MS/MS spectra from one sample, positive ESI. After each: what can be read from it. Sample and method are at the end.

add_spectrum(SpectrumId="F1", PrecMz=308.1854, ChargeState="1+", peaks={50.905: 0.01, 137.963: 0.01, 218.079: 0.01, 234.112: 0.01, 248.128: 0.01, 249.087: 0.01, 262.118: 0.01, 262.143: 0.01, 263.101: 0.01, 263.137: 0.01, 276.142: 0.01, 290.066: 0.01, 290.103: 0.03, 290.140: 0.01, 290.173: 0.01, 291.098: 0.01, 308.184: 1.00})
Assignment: Ion formula probably C17H26NO4+. RT = 42 s

add_spectrum(SpectrumId="F2", PrecMz=313.1256, ChargeState="1+", peaks={119.085: 0.01, 127.036: (0.02, "C4H8NaO3+"), 151.075: 0.01, 175.075: 0.01, 177.090: 0.01, 179.106: 0.01, 183.116: 0.01, 193.085: 0.01, 197.096: 0.01, 207.101: 0.01, 209.078: (0.38, "C9H14NaO4+"), 211.111: 0.01, 211.132: 0.01, 213.073: (0.21, "C8H14NaO5+"), 221.079: 0.01, 225.092: 0.01, 225.129: 0.02, 235.095: 0.01, 239.088: 0.01, 239.106: 0.02, 239.144: 0.02, 253.083: 0.02, 253.123: 0.03, 253.158: 0.01, 257.116: 0.01, 267.099: 0.01, 267.138: 0.04, 267.175: 0.02, 271.133: 0.01, 285.108: 0.02, 285.148: 0.02, 285.184: 0.01, 295.095: 0.01, 295.134: 0.03, 295.172: 0.02, 313.125: (1.00, "C13H22NaO7+ precursor")})
Assignment: Ion formula probably C13H22NaO7+. This ion alone may not settle the call. RT = 329 s

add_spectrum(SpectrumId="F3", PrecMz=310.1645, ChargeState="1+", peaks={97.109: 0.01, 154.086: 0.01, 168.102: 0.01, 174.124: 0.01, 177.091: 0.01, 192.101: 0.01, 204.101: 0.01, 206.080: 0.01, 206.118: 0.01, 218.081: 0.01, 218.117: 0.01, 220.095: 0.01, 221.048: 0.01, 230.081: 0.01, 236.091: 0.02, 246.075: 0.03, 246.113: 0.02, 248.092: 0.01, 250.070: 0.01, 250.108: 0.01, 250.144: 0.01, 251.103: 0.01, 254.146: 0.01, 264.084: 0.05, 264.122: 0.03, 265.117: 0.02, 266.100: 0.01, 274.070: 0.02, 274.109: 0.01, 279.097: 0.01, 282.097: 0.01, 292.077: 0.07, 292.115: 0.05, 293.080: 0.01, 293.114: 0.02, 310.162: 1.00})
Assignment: Precursor loses C2H6O to 264.122. Low-mass fragments fit 168.102 C9H14NO2+. Formula: undetermined. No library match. RT = 102 s

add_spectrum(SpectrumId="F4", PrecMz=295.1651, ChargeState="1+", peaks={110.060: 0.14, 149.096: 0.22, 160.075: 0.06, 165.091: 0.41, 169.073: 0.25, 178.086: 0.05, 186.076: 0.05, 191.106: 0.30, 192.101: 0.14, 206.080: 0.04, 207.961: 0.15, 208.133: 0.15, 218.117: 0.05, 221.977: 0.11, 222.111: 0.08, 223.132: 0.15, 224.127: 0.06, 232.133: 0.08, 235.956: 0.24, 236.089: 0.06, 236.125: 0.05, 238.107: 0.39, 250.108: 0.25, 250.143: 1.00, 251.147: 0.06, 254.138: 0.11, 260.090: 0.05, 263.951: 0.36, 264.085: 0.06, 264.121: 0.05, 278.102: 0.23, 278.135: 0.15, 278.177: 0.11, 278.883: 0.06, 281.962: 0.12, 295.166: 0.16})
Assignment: Reads as calcium adduct ion (CaC11H29NO5+). RT = 168 s

add_spectrum(SpectrumId="F5", PrecMz=240.1230, ChargeState="1+", peaks={55.990: 0.02, 69.975: 0.02, 103.038: (0.04, "C4H7O3+"), 120.080: (0.32, "C8H10N+"), 134.125: 0.02, 150.090: (0.03, "C9H12NO+"), 151.074: (0.03, "C9H11O2+"), 166.085: (0.13, "C9H12NO2+"), 176.069: (0.05, "C10H10NO2+"), 178.072: 0.04, 178.086: (0.04, "C10H12NO2+"), 178.121: (0.03, "C11H16NO+"), 180.065: (0.06, "C9H10NO3+"), 180.101: (0.06, "C10H14NO2+"), 180.137: 0.03, 180.160: 0.03, 182.154: 0.02, 194.081: (0.20, "C10H12NO3+"), 194.099: 0.06, 194.117: (0.10, "C11H16NO2+"), 196.108: (0.15, "C11H16O3+•"), 198.074: 0.03, 204.101: (0.07, "C12H14NO2+"), 208.059: 0.04, 210.918: 0.03, 212.071: 0.03, 212.090: (0.06, "C10H14NO4+"), 212.107: 0.06, 212.141: 0.03, 222.041: 0.02, 222.075: 0.37, 222.110: 0.26, 222.128: 0.04, 222.148: 0.10, 226.070: 0.03, 240.122: (1.00, "C12H18NO4+ precursor")})
Assignment: Composition C12H18NO4+; not identified further. This ion alone may not settle the call. RT = 111 s

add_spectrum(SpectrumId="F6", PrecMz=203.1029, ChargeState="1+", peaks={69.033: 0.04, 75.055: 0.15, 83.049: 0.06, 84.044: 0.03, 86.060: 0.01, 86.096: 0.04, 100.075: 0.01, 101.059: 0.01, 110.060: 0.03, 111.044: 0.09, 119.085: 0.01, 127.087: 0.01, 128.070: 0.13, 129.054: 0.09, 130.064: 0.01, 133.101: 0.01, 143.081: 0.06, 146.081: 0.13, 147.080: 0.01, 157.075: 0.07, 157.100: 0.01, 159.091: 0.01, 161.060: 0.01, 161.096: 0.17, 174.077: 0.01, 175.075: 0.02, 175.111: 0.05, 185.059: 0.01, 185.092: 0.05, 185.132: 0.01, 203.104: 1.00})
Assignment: Precursor loses H2O to 185.092, C2H4O2 to 143.081, C2H5NO2 to 128.070. Low-mass fragments fit 174.077 C8H8N5+, 157.075 C10H9N2+, 146.081 C6H12NO3+, 143.081 C6H11N2O2+, 129.054 C6H9O3+, 128.070 C6H10NO2+, 111.044 C6H7O2+, 110.060 C6H8NO+, 100.075 C5H10NO+, 86.096 C5H12N+, 86.060 C4H8NO+, 84.044 C4H6NO+, 83.049 C5H7O+, 75.055 C2H7N2O+, 69.033 C4H5O+. Formula: undetermined. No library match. RT = 57 s

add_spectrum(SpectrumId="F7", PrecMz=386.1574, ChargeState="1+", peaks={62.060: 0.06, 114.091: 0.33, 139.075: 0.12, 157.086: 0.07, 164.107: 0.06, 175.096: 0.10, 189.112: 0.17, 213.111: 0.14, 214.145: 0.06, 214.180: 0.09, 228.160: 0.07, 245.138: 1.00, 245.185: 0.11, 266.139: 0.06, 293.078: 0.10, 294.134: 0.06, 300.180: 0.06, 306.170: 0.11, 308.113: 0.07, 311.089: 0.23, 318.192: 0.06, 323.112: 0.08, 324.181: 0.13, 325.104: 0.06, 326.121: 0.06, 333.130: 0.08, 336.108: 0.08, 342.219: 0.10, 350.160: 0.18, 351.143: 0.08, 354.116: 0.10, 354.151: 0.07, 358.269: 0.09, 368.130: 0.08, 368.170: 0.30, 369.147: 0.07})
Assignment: Precursor loses C2H8NO4P to 245.138. Low-mass fragments fit 164.107 C10H14NO+, 139.075 C8H11O2+, 114.091 C6H12NO+, 62.060 C2H8NO+. Formula: undetermined. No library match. RT = 228 s

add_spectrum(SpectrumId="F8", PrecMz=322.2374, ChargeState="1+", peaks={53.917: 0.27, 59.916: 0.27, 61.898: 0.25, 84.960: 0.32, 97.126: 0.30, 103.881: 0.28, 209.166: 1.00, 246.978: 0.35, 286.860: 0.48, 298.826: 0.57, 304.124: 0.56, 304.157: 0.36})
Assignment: Ion formula probably C19H32NO3+. This scan alone may not settle the call. RT = 45 s

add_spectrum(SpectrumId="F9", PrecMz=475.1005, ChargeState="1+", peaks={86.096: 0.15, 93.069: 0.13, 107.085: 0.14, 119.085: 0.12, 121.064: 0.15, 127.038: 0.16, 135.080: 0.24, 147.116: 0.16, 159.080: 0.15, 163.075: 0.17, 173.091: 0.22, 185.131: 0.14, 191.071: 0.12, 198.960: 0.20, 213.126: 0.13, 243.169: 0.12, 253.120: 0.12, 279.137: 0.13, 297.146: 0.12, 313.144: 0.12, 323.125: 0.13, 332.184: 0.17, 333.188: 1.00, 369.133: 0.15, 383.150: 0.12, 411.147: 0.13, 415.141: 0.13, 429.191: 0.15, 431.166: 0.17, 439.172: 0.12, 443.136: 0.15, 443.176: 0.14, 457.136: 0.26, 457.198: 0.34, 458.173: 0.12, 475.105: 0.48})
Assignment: Low-mass fragments fit 173.091 C7H13N2O3+, 135.080 C9H11O+, 121.064 C8H9O+, 119.085 C9H11+, 107.085 C8H11+, 93.069 C7H9+, 86.096 C5H12N+. Formula: undetermined. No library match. RT = 271 s

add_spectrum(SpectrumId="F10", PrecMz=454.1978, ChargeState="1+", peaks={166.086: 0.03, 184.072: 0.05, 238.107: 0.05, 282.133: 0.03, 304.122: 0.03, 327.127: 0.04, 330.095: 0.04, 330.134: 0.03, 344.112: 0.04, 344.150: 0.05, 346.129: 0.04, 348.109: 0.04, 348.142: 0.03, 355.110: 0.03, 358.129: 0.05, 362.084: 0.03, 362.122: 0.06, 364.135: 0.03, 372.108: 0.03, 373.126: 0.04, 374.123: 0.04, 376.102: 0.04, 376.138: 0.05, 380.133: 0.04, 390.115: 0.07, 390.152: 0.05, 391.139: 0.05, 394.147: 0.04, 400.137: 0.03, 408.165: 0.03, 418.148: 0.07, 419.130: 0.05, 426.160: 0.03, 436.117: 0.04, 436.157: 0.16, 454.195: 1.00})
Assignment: Formula: undetermined. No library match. RT = 190 s

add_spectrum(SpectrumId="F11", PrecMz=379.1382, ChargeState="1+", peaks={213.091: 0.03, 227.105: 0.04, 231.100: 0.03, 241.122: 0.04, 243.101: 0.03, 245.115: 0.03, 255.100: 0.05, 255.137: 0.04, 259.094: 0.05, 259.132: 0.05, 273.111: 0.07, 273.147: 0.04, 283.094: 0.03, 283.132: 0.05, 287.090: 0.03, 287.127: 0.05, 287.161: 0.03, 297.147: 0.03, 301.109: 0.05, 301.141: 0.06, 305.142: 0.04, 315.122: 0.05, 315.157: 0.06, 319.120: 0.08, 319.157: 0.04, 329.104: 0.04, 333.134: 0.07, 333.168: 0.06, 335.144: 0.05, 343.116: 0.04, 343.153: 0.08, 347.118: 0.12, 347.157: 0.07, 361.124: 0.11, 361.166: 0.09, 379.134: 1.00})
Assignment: Precursor loses 2 H2O to 343.116, CH2O2 + H2O to 315.122. Formula: undetermined. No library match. RT = 283 s

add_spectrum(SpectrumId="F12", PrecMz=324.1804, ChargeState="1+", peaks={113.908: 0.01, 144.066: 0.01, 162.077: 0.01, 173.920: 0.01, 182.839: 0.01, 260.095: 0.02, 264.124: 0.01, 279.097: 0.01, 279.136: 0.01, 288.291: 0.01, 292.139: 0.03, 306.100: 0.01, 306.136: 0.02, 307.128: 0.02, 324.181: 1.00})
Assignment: Ion formula probably C17H26NO5+. The call may need more than this one scan. RT = 43 s

add_spectrum(SpectrumId="F13", PrecMz=384.2018, ChargeState="1+", peaks={117.054: (0.17, "C5H9O3+"), 149.095: 0.01, 157.049: 0.02, 178.086: 0.01, 192.101: (0.03, "C11H14NO2+"), 195.101: 0.01, 220.096: 0.02, 252.122: (0.58, "C13H18NO4+"), 268.154: (0.03, "C14H22NO4+"), 288.123: 0.01, 292.116: 0.02, 292.226: 0.09, 303.122: 0.02, 306.097: 0.01, 306.133: 0.01, 310.128: 0.02, 310.164: (0.03, "C16H24NO5+"), 320.112: 0.02, 320.149: 0.02, 321.133: 0.01, 324.112: 0.02, 324.141: 0.02, 334.091: 0.01, 334.127: 0.02, 338.123: 0.02, 338.159: 0.01, 348.143: 0.02, 349.126: 0.02, 352.101: 0.02, 352.130: 0.02, 352.173: 0.02, 366.113: 0.03, 366.153: 0.05, 366.188: 0.02, 366.227: 0.01, 384.201: (1.00, "C19H30NO7+ precursor")})
Assignment: Composition C19H30NO7+; not identified further. This scan alone may not settle the call. RT = 216 s

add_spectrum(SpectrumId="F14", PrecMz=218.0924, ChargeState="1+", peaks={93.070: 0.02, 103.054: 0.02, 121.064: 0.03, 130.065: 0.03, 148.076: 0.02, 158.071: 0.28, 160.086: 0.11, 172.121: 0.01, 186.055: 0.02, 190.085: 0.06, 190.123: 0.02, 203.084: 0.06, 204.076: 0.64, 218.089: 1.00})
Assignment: Precursor loses C2H4O2 to 158.071. Tentative formulas, best first: C11H12N3O2+ 0.92. Top candidate: [M+H]+ of C11H11N3O2. If C11H12N3O2+: peaks explained: 204.076 C10H10N3O2+, 160.086 C9H10N3+, 158.071 C9H8N3+, 121.064 C8H9O+. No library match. RT = 316 s

add_spectrum(SpectrumId="F15", PrecMz=400.1728, ChargeState="1+", peaks={97.101: 0.03, 125.096: (0.11, "C8H13O+"), 135.081: 0.03, 153.091: (0.05, "C9H13O2+"), 157.121: 0.03, 171.101: (0.08, "C9H15O3+"), 189.112: (0.22, "C9H17O4+"), 203.127: (0.30, "C10H19O4+"), 259.154: (1.00, "C13H23O5+"), 319.153: 0.02, 319.190: 0.03, 322.129: 0.03, 337.131: 0.03, 350.124: 0.03, 368.131: 0.05, 382.137: 0.03, 382.184: 0.03, 400.171: (0.09, "C15H31NO9P+ precursor")})
Assignment: Ion formula probably C15H31NO9P+. RT = 254 s

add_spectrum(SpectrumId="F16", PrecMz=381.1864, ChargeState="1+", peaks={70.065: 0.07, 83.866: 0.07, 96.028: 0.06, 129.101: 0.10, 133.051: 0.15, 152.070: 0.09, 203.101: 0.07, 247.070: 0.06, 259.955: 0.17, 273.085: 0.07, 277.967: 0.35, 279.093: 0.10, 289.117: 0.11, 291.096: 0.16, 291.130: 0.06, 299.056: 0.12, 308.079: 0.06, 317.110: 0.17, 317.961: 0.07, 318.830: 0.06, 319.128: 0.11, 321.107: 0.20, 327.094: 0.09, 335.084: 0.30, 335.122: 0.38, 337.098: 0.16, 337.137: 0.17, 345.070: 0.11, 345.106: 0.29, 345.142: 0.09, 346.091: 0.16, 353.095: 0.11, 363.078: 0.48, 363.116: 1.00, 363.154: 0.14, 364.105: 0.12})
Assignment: Low-mass fragments fit 152.070 C8H10NO2+, 70.065 C4H8N+. Formula: undetermined. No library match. RT = 58 s

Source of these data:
Source given for the study: environmental samples
MS platform: LTQ Orbitrap Elite
Preparation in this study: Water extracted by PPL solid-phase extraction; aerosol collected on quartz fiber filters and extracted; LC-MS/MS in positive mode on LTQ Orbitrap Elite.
Run details: material: seawater or river water; extract: PPL solid-phase extraction; setting: pier ocean water; latitude and longitude as deposited: 32.87 N, 117.26 W; method: LC-MS/MS positive mode, LTQ Orbitrap Elite
Data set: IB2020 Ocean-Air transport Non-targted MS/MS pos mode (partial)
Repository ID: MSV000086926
